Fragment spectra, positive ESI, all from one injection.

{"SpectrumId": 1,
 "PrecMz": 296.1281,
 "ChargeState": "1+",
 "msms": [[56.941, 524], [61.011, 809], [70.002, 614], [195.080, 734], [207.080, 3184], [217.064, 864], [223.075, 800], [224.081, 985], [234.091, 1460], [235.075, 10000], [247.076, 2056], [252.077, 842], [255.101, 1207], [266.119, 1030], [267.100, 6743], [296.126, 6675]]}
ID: Likely formula C18H17NO3 ([M+H]+, ion C18H18NO3+). Confidence 0.72. Elutes at 128 s.
Chance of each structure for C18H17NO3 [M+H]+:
Pukateine, CN1CCc2cc3c(c4c2C1Cc1cccc(O)c1-4)OCO3 0.17
none of these 0.83
Annotated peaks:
296.126: C18H18NO3+ precursor
267.100: C17H15O3+
266.119: C17H16NO2+
255.101: C16H15O3+
247.076: C17H11O2+
235.075: C16H11O2+
234.091: C16H12NO+
223.075: C15H11O2+
217.064: C16H9O+
207.080: C15H11O+
195.080: C14H11O+

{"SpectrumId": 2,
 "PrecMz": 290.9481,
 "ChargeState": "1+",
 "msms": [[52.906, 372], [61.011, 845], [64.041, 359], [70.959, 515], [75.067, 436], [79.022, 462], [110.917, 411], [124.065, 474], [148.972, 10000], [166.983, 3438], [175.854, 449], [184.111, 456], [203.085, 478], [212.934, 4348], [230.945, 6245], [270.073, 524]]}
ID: Likely inorganic or metal-containing ion. Confidence 0.80. Elutes at 62 s.

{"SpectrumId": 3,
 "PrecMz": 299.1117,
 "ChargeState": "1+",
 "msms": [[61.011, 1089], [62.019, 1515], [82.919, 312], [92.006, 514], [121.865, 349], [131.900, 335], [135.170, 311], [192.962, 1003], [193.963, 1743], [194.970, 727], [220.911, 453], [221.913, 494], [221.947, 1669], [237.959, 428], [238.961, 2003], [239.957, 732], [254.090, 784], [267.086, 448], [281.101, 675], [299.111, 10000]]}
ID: Tentative composition C17H16NO4+. The selected precursor is its M+1 isotope peak. Elutes at 67 s.

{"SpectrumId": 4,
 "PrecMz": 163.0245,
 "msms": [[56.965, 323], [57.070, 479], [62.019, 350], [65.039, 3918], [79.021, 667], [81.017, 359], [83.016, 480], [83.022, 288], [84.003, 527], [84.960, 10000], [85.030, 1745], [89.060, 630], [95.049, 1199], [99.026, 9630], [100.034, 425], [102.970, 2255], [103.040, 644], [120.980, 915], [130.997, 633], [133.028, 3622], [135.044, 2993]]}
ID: Low-mass fragments fit 85.030 C4H5O2+. Formula: undetermined. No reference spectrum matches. Elutes at 86 s.

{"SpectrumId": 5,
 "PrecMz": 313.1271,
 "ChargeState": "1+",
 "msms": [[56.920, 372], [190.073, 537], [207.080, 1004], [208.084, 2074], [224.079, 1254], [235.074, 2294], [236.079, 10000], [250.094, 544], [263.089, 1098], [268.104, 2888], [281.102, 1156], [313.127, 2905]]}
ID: Composition C18H18NO4+; not identified further. The selected precursor is its M+1 isotope peak. Elutes at 103 s.

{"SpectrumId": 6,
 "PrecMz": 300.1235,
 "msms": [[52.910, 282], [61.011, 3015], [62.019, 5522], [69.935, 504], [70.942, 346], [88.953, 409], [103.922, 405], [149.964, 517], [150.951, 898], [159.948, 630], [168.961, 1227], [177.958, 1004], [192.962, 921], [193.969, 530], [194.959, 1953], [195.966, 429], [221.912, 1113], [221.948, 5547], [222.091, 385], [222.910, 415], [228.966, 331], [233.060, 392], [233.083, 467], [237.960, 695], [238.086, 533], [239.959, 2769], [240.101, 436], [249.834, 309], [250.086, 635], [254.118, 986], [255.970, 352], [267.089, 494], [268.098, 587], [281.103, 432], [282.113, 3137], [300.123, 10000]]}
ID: Likely metal adduct ion. Confidence 0.54. Elutes at 51 s.

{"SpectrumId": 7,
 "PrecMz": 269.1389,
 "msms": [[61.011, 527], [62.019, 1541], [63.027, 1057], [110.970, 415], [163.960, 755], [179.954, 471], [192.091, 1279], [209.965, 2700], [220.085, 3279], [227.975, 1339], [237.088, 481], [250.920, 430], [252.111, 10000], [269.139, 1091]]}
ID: Losses from the precursor: NH3 to 252.111. Formula candidates: C15H17N4O+ (score 0.84, explains 37%). The first would be C15H16N4O as [M+H]+. Assuming C15H17N4O+: fragment formulas: 252.111 C15H14N3O+, 220.085 C14H10N3+. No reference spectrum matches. Elutes at 101 s.

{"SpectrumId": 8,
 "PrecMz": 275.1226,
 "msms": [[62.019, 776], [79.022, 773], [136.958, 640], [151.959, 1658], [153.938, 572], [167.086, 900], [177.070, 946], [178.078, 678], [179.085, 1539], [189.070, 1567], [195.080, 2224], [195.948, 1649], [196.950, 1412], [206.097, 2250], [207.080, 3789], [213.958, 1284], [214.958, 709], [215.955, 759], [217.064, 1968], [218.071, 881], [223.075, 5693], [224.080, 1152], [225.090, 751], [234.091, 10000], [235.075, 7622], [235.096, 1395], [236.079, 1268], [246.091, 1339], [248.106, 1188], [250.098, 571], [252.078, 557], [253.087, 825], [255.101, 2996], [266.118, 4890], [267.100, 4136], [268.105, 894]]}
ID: Probably not a sample metabolite as such: calcium adduct ion, CaC11H25NO2S+. Confidence 0.66. Elutes at 114 s.

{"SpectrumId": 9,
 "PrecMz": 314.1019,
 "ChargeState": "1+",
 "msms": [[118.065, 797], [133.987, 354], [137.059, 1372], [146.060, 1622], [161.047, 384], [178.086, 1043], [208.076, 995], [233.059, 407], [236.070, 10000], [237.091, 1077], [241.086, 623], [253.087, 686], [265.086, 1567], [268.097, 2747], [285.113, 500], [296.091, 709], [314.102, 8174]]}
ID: Tentative composition C17H16NO5+. Confidence 0.58. Elutes at 48 s.
Annotated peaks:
314.102: C17H16NO5+ precursor
296.091: C17H14NO4+
268.097: C16H14NO3+
253.087: C16H13O3+
241.086: C15H13O3+
237.091: C16H13O2+
236.070: C15H10NO2+
233.059: C16H9O2+
208.076: C14H10NO+
178.086: C10H12NO2+
146.060: C9H8NO+
137.059: C8H9O2+
118.065: C8H8N+

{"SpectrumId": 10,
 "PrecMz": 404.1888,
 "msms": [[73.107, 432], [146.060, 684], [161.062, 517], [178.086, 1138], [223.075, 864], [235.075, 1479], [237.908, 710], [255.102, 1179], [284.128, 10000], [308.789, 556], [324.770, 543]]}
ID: Formula candidates: C22H27FNO5+ (score 0.10, explains 75%). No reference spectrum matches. Elutes at 52 s.

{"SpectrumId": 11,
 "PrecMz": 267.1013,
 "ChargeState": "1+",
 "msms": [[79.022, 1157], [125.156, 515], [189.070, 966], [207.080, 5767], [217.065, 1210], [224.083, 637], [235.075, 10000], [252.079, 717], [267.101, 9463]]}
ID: Tentative composition C17H15O3+. Confidence 0.90. Elutes at 48 s.
Annotated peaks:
267.101: C17H15O3+ precursor
235.075: C16H11O2+
217.065: C16H9O+
207.080: C15H11O+
189.070: C15H9+

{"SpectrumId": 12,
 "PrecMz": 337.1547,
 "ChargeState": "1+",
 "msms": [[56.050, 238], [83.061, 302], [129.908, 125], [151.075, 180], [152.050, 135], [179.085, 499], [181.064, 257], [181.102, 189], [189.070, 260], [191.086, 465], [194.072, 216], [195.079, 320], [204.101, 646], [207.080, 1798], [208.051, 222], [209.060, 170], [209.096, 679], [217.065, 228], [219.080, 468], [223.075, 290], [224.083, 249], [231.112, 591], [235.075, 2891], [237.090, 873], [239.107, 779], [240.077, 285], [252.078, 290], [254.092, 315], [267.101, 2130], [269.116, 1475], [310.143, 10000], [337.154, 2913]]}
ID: Likely formula C20H20N2O3 ([M+H]+, ion C20H21N2O3+). Confidence 0.78. Elutes at 151 s.
Annotated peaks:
337.154: C20H21N2O3+ precursor
310.143: C19H20NO3+
269.116: C17H17O3+
267.101: C17H15O3+
239.107: C16H15O2+
237.090: C16H13O2+
235.075: C16H11O2+
231.112: C13H15N2O2+
219.080: C16H11O+
209.096: C15H13O+
207.080: C15H11O+
204.101: C12H14NO2+
191.086: C15H11+
179.085: C14H11+

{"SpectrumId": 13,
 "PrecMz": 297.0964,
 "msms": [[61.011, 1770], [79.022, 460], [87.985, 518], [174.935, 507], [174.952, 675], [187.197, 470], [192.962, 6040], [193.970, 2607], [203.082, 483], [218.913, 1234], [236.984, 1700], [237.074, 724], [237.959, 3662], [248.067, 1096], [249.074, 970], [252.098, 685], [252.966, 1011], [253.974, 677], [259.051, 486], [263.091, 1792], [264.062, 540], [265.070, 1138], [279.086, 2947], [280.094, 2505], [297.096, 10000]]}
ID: Composition C17H14NO4+; not identified further. The selected precursor is its M+1 isotope peak. Elutes at 65 s.

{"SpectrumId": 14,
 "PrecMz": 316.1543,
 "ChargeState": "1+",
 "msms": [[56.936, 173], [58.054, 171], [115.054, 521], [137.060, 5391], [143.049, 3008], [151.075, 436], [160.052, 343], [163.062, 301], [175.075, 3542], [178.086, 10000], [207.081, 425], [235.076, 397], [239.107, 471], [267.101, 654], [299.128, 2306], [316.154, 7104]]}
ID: [M+H]+ of C18H21NO4; a weak lead is Norreticuline, COc1ccc(CC2NCCc3cc(OC)c(O)cc32)cc1O or something close to it. Confidence 0.51. Elutes at 71 s.
Chance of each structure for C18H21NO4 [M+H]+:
Norreticuline, COc1ccc(CC2NCCc3cc(OC)c(O)cc32)cc1O 0.34
COc1ccc(CC2CNCc3c2ccc(OC)c3O)cc1O 0.04
nororientaline, COc1cc(CC2NCCc3cc(OC)c(O)cc32)ccc1O 0.04
Norprotosinomenine, COc1ccc(CC2NCCc3cc(O)c(OC)cc32)cc1O 0.04
none of these 0.54
Annotated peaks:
316.154: C18H22NO4+ precursor
299.128: C18H19O4+
267.101: C17H15O3+
239.107: C16H15O2+
207.081: C15H11O+
178.086: C10H12NO2+
175.075: C11H11O2+
151.075: C9H11O2+
143.049: C10H7O+
137.060: C8H9O2+
115.054: C9H7+

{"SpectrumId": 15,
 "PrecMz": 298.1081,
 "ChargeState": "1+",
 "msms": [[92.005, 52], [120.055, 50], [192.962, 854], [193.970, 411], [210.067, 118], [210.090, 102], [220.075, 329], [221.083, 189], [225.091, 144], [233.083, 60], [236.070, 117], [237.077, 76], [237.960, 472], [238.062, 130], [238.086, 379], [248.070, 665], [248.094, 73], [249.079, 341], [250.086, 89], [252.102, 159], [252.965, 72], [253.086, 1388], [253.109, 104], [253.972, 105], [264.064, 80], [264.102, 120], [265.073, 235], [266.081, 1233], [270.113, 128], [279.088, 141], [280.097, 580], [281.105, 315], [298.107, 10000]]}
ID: Likely formula C17H15NO4 ([M+H]+, ion C17H16NO4+). Confidence 0.88. Elutes at 64 s.
Chance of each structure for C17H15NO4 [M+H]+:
COc1cc(C=C2C(=O)Nc3ccccc32)cc(OC)c1O 0.38
COc1cc2c(cc1OC)C(=Cc1ccccc1O)C(=O)N2 0.03
none of these 0.59
Annotated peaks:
298.107: C17H16NO4+ precursor
280.097: C17H14NO3+
270.113: C16H16NO3+
266.081: C16H12NO3+
264.064: C16H10NO3+
253.086: C16H13O3+
252.102: C16H14NO2+
250.086: C16H12NO2+
248.094: C13H14NO4+
248.070: C16H10NO2+
238.086: C15H12NO2+
236.070: C15H10NO2+
233.083: C13H13O4+
225.091: C15H13O2+
221.083: C12H13O4+
220.075: C15H10NO+
210.090: C14H12NO+

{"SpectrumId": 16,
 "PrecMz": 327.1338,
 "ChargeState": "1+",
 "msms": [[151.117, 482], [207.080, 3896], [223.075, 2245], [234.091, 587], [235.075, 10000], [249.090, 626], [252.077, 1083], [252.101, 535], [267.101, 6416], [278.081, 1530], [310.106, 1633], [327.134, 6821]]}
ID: Tentative composition C18H19N2O4+. Confidence 0.52. Elutes at 92 s.
Chance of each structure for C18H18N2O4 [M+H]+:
COC(=O)C1=C(C)NC(=O)NC1c1cc(OC)cc2ccccc12 0.11
none of these 0.89
Annotated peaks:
327.134: C18H19N2O4+ precursor
310.106: C18H16NO4+
278.081: C17H12NO3+
267.101: C17H15O3+
252.101: C16H14NO2+
249.090: C17H13O2+
235.075: C16H11O2+
234.091: C16H12NO+
223.075: C15H11O2+
207.080: C15H11O+

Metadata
Acquired on: LTQ Orbitrap
Preparation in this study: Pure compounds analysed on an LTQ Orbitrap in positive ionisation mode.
Material: pure plant-derived natural compound
Run type: standard
Method: LTQ Orbitrap, positive mode
Dataset: MSMS-Chooser-[PF021361-STds]
